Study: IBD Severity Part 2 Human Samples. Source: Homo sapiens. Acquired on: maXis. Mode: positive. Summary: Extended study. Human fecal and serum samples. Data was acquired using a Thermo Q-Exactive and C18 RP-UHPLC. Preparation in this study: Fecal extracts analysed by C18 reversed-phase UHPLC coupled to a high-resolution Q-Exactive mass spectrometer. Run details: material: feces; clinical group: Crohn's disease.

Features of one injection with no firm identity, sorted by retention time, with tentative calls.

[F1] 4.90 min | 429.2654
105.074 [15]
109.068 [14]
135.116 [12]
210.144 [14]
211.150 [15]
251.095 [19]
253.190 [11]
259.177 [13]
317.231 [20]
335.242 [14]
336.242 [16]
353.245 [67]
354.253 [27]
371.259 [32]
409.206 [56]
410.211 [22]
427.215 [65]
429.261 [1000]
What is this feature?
The ion is C24H38NaO5+.

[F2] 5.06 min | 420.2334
107.049 [47] [C7H7O+]
130.065 [157] [C9H8N+]
166.086 [128] [C9H12NO2+]
178.088 [55]
180.103 [61] [C10H14NO2+]
221.107 [44] [C15H13N2+]
237.139 [54] [C16H17N2+]
249.142 [80]
295.144 [1000] [C18H19N2O2+]
296.155 [176]
What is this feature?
Ion formula probably C25H30N3O3+.

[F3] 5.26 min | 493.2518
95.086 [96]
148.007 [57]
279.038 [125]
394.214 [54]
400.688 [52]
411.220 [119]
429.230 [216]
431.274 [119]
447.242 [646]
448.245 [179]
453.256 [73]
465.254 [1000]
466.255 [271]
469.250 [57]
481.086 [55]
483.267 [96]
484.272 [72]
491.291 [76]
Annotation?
Mass differences fit CO to 465.254, CH2O2 to 447.242. By mass alone: 95.086 C7H11+. No formula scored well. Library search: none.

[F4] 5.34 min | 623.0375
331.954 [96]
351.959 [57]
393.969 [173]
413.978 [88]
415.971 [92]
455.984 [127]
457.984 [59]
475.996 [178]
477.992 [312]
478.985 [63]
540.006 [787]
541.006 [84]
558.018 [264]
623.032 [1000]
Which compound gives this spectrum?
Reads as inorganic or metal-containing ion.

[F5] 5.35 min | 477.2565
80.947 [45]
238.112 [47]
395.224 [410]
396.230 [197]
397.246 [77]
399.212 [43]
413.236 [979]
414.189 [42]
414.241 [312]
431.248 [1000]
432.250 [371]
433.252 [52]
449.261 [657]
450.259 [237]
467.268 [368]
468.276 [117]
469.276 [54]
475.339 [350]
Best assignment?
Mass differences fit CH2O2 to 431.248, CH2O2 + H2O to 413.236. No formula scored well. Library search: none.

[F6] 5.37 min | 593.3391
124.076 [98] [C7H10NO+]
180.102 [1000] [C10H14NO2+]
181.106 [101]
182.111 [14]
303.171 [532] [C17H23N2O3+]
304.174 [103]
305.177 [11]
343.166 [143] [C19H23N2O4+]
344.172 [100]
345.170 [18]
357.279 [18]
358.285 [15]
449.266 [14]
468.249 [68] [C26H34N3O5+]
469.254 [22]
Best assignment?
[M+H]+ of C33H44N4O6; best candidate, uncertain: Urobilinogen, CCC1=C(C)C(Cc2[nH]c(Cc3[nH]c(CC4NC(=O)C(C)=C4CC)c(C)c3CCC(=O)O)c(CCC(=O)O)c2C)NC1=O.
Possible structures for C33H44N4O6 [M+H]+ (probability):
0.65 Urobilinogen, CCC1=C(C)C(Cc2[nH]c(Cc3[nH]c(CC4NC(=O)C(C)=C4CC)c(C)c3CCC(=O)O)c(CCC(=O)O)c2C)NC1=O
0.06 CCC1=C(C)C(Cc2[nH]c(Cc3[nH]c(CC4NC(=O)C(CC)=C4C)c(C)c3CCC(=O)O)c(CCC(=O)O)c2C)NC1=O
0.29 none of these

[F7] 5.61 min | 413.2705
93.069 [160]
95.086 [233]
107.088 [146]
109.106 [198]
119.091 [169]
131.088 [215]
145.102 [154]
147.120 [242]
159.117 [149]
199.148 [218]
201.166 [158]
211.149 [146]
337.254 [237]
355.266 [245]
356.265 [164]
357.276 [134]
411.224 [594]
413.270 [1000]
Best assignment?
The ion is C24H38NaO4+. A better scan would help confirm this.

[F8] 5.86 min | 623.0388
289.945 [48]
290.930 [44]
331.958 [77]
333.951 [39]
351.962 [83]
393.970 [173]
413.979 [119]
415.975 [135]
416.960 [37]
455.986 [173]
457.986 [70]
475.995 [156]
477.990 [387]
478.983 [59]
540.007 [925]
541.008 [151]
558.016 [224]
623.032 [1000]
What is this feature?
Reads as inorganic or metal-containing ion. A better scan would help confirm this.

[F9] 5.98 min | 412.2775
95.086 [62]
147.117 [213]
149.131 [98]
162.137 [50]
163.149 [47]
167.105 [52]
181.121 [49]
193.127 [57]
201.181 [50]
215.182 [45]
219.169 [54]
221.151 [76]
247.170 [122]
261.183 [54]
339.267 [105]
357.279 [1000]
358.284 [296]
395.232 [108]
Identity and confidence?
By mass alone: 147.117 C11H15+, 95.086 C7H11+. No formula scored well. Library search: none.

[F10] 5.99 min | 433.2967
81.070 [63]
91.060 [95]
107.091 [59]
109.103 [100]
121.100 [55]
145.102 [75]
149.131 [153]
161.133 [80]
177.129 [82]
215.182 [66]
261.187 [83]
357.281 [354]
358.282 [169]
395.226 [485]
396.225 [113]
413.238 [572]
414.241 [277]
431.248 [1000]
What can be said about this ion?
The ion is C24H42NaO5+. This ion alone may not settle the call. Some main peaks are unassigned, so the spectrum may be mixed.

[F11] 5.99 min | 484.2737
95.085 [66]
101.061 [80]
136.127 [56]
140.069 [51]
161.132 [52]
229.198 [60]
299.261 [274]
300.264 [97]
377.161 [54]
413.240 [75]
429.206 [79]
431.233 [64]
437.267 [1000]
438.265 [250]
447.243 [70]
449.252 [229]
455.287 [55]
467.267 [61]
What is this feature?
Ion formula probably C21H43NO9P+. A better scan would help confirm this.

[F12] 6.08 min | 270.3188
85.102 [62] [C6H13+]
102.132 [39]
114.916 [37]
178.936 [38]
179.993 [36]
184.201 [54]
186.221 [447] [C12H28N+ (loss of C6H12)]
187.224 [125]
233.055 [54]
270.317 [1000] [C18H40N+ precursor]
Annotation?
The ion is C18H40N+. Likely class: Organonitrogen compounds. A better scan would help confirm this.

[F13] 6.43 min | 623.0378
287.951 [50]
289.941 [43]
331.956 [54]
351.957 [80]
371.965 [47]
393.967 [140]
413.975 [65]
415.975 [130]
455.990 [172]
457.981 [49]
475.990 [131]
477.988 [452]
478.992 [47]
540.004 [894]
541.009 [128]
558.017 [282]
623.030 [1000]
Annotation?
Reads as inorganic or metal-containing ion.

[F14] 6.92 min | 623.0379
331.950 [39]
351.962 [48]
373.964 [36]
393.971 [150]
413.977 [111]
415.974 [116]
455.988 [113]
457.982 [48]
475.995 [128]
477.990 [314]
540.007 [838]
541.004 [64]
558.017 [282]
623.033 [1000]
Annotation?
Reads as inorganic or metal-containing ion.

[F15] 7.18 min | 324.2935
62.060 [213] [C2H8NO+]
67.055 [744] [C5H7+]
69.071 [158] [C5H9+]
79.054 [615] [C6H7+]
81.070 [933] [C6H9+]
83.086 [143] [C6H11+]
91.054 [281] [C7H7+]
93.070 [367] [C7H9+]
95.086 [1000] [C7H11+]
96.089 [75]
105.070 [170] [C8H9+]
107.086 [212] [C8H11+]
109.101 [333] [C8H13+]
119.087 [126]
123.118 [123] [C9H15+]
133.101 [104] [C10H13+]
135.117 [80] [C10H15+]
306.280 [214] [C20H36NO+ (loss of H2O)]
What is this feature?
Ion C20H38NO2+, likely [M+H]+ of C20H37NO2; structure open.
